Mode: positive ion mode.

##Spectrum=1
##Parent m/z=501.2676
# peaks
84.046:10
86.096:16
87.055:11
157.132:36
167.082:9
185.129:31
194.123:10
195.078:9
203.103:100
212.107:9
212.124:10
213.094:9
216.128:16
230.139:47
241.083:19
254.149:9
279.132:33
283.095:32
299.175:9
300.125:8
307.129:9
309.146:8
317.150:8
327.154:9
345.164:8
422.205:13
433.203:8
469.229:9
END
Best ion formula, uncertain: C21H37N6O8+. (p = 0.59). tR 1.4 min.
Structure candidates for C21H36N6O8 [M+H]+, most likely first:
CC(C)CC(NC(=O)C(C)N)C(=O)NC(CC(N)=O)C(=O)NC(CO)C(=O)N1CCCC1C(=O)O: 14%
CCC(C)C(N)C(=O)NC(C)C(=O)NCC(=O)NCC(=O)N1CCCC1C(=O)NC(CO)C(=O)O: 4%
something else: 82%
Assigned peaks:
86.096 C5H12N+
87.055 C3H7N2O+
167.082 C8H11N2O2+
185.129 C9H17N2O2+
203.103 C8H15N2O4+
212.107 C14H14NO+
212.124 C6H18N3O5+
254.149 C12H20N3O3+
299.175 C18H23N2O2+
307.129 C15H19N2O5+
422.205 C19H28N5O6+
433.203 C16H29N6O8+

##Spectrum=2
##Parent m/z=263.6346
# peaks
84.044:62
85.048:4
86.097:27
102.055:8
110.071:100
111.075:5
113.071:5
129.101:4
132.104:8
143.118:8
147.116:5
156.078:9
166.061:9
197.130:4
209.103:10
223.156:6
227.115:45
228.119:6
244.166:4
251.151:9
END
Not annotated. tR 1.4 min.

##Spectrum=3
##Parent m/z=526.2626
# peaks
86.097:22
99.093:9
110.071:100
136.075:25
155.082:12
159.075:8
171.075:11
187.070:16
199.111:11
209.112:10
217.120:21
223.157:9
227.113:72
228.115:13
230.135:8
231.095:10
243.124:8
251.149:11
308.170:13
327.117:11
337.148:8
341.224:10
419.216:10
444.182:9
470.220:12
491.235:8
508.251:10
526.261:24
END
Ion C22H36N7O8+, likely [M+H]+ of C22H35N7O8; structure open. Class: Polypeptides. A better scan would help confirm this. (p = 0.89). tR 1.4 min.
Structure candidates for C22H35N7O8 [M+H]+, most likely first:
CCC(C)C(NC(=O)CNC(=O)C(N)CCC(=O)O)C(=O)NC(Cc1cnc[nH]1)C(=O)NC(C)C(=O)O (in silico): 11%
CC(C)CC(NC(=O)CNC(=O)C(N)CCC(=O)O)C(=O)NC(Cc1cnc[nH]1)C(=O)NC(C)C(=O)O: 6%
something else: 83%
Assigned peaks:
86.097 C5H12N+
110.071 C5H8N3+
136.075 C8H10NO+
155.082 C7H11N2O2+
171.075 C5H9N5O2+•
187.070 C5H9N5O3+•
199.111 C14H15O+
209.112 C7H17N2O5+
217.120 C10H13N6+
230.135 C7H16N7O2+
231.095 C7H13N5O4+•
308.170 C13H26NO7+
444.182 C16H26N7O8+
508.251 C22H34N7O7+
526.261 C22H36N7O8+ precursor

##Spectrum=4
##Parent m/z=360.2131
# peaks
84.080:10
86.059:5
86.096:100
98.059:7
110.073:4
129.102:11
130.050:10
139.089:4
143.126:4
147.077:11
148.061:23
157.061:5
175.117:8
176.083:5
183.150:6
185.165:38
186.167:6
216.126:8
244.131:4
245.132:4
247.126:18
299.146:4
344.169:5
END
[M+H]+ of C16H29N3O6; a weak lead is Leu-Val-Glu, CC(C)CC(N)C(=O)NC(C(=O)NC(CCC(=O)O)C(=O)O)C(C)C or something close to it. (p = 0.52). tR 1.4 min.
Structure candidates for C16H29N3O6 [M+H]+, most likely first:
Leu-Val-Glu, CC(C)CC(N)C(=O)NC(C(=O)NC(CCC(=O)O)C(=O)O)C(C)C: 28%
Ile-Val-Glu, CCC(C)C(N)C(=O)NC(C(=O)NC(CCC(=O)O)C(=O)O)C(C)C: 13%
something else: 59%
Assigned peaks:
84.080 C5H10N+
86.059 C4H8NO+
86.096 C5H12N+
98.059 C5H8NO+
129.102 C6H13N2O+
130.050 C5H8NO3+
147.077 C5H11N2O3+
148.061 C5H10NO4+
157.061 C6H9N2O3+
185.165 C10H21N2O+

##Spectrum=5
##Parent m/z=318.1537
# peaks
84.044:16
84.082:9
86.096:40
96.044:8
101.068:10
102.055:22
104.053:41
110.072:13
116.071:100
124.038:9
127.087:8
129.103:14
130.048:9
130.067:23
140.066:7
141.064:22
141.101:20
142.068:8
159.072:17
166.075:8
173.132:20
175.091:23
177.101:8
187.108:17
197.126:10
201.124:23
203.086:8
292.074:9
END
Fragments with one fitting formula: 129.103 C6H13N2O+, 127.087 C6H11N2O+, 116.071 C5H10NO2+, 102.055 C4H8NO2+, 86.096 C5H12N+, 84.044 C4H6NO+. Often a marker: 86.096 (leucine or isoleucine immonium), 84.044 (glutamate or glutamine fragment); isomers are possible. tR 1.5 min.

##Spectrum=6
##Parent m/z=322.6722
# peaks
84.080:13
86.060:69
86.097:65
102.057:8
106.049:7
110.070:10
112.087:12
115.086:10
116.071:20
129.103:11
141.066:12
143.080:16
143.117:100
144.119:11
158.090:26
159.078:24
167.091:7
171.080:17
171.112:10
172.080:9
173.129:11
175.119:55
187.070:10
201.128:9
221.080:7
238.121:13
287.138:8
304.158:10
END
Fragments with one fitting formula: 116.071 C5H10NO2+, 115.086 C5H11N2O+, 112.087 C5H10N3+, 86.097 C5H12N+, 86.060 C4H8NO+, 84.080 C5H10N+. Often a marker: 86.097 (leucine or isoleucine immonium); isomers are possible. tR 1.5 min.

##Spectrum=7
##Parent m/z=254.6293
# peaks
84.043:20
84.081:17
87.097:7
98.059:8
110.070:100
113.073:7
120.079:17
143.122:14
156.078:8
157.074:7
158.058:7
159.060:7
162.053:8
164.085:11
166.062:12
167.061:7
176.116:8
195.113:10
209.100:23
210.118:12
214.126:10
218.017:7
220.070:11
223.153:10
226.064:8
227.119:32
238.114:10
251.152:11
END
No annotation. tR 1.5 min.

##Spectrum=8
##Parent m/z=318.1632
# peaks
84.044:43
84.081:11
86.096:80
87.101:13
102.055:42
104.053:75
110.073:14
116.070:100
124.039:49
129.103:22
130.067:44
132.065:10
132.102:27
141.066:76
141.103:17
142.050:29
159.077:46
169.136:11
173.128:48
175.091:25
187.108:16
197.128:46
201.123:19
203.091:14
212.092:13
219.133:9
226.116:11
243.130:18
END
Neutral losses: C2H5NO2 to 243.130. Fragments with one fitting formula: 132.065 C5H10NO3+, 129.103 C6H13N2O+, 116.070 C5H10NO2+, 102.055 C4H8NO2+, 86.096 C5H12N+, 84.081 C5H10N+, 84.044 C4H6NO+. Often a marker: 86.096 (leucine or isoleucine immonium), 84.044 (glutamate or glutamine fragment); isomers are possible. tR 1.5 min.

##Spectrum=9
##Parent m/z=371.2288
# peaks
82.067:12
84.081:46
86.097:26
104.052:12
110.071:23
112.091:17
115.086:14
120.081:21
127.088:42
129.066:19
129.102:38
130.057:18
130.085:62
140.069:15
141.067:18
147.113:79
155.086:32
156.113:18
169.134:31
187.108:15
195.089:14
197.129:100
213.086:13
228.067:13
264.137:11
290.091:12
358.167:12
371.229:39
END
Ion formula C17H31N4O5+; adduct and structure open. A better scan would help confirm this. (p = 0.94). tR 1.5 min.
Assigned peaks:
84.081 C5H10N+
86.097 C5H12N+
110.071 C5H8N3+
120.081 C8H10N+
129.066 C5H9N2O2+
129.102 C6H13N2O+
140.069 C5H8N4O+•
147.113 C6H15N2O2+
155.086 C12H11+
156.113 C7H14N3O+
169.134 C9H17N2O+
187.108 C8H15N2O3+
195.089 C10H13NO3+•
197.129 C10H17N2O2+
213.086 C9H13N2O4+
264.137 C15H20O4+•
371.229 C17H31N4O5+ precursor

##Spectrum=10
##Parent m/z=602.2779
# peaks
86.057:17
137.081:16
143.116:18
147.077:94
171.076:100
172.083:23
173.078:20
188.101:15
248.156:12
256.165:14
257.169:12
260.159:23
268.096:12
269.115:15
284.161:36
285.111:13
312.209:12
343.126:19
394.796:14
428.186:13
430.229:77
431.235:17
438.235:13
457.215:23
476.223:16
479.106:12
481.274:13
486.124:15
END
Ion C24H40N7O11+, likely [M+H]+ of C24H39N7O11; structure open. A better scan would help confirm this. (p = 0.83). tR 1.5 min.
Assigned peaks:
137.081 C5H13O4+
147.077 C5H11N2O3+
171.076 C7H11N2O3+
172.083 C5H10N5O2+
248.156 C19H20+•
256.165 C12H22N3O3+
269.115 C13H13N6O+
343.126 C13H19N4O7+

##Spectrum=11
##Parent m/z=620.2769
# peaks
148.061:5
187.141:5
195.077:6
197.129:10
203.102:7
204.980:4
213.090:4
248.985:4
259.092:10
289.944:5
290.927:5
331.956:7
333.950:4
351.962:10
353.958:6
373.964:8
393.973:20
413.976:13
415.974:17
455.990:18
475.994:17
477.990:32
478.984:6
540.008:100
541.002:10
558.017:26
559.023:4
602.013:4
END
Ion formula C25H42N5O13+; adduct and structure open. A better scan would help confirm this. Much of the strong signal is not assigned to this ion. tR 1.5 min.

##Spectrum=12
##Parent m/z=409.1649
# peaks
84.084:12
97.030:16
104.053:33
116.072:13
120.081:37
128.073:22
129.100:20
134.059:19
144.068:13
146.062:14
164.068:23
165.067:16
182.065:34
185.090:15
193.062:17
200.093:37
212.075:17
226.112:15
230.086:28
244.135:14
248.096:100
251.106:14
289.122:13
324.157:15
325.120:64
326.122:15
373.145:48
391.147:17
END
Neutral losses: 2 H2O to 373.145. Fragments with one fitting formula: 120.081 C8H10N+. Often a marker: 120.081 (phenylalanine immonium); isomers are possible. tR 1.5 min.

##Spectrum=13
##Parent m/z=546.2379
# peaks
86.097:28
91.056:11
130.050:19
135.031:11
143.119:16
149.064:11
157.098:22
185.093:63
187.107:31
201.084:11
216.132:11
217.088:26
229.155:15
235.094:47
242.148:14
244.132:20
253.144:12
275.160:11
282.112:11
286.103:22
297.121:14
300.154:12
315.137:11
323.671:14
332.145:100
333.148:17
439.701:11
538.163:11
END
Best ion formula, uncertain: C22H36N5O11+. A better scan would help confirm this. (p = 0.75). tR 1.5 min.
Assigned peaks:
86.097 C5H12N+
130.050 C5H8NO3+
135.031 C7H5NO2+•
143.119 C7H15N2O+
157.098 C7H13N2O2+
185.093 C8H13N2O3+
187.107 C8H15N2O3+
217.088 C16H11N+•
229.155 C11H21N2O3+
235.094 C11H13N3O3+•
275.160 C12H23N2O5+
282.112 C17H16NO3+
286.103 C11H16N3O6+
300.154 C13H22N3O5+
332.145 C13H22N3O7+

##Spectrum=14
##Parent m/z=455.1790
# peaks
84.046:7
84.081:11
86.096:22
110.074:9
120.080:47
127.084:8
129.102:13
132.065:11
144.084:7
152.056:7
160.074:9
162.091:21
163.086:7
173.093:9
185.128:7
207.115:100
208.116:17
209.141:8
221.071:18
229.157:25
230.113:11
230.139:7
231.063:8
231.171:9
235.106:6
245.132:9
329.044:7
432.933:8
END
Fragments with one fitting formula: 132.065 C5H10NO3+, 120.080 C8H10N+, 86.096 C5H12N+, 84.081 C5H10N+. Often a marker: 120.080 (phenylalanine immonium), 86.096 (leucine or isoleucine immonium); isomers are possible. tR 1.6 min.

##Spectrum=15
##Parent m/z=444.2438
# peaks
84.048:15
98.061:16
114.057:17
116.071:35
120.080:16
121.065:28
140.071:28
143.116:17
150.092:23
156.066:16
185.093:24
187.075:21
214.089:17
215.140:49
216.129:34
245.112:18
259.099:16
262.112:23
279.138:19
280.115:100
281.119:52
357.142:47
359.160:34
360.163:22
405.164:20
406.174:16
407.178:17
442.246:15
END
Fragments with one fitting formula: 150.092 C9H12NO+, 140.071 C7H10NO2+, 120.080 C8H10N+, 116.071 C5H10NO2+. Often a marker: 120.080 (phenylalanine immonium); isomers are possible. tR 1.6 min.

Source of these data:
Species: Parabacteroides
Mass spectrometer: maXis
Strain: Parabacteroides sp. 31_2
Time: 72 h anaerobic incubation
Material: bacterial culture
Medium: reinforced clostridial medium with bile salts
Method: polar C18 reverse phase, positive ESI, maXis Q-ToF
Extract: methanol
Project: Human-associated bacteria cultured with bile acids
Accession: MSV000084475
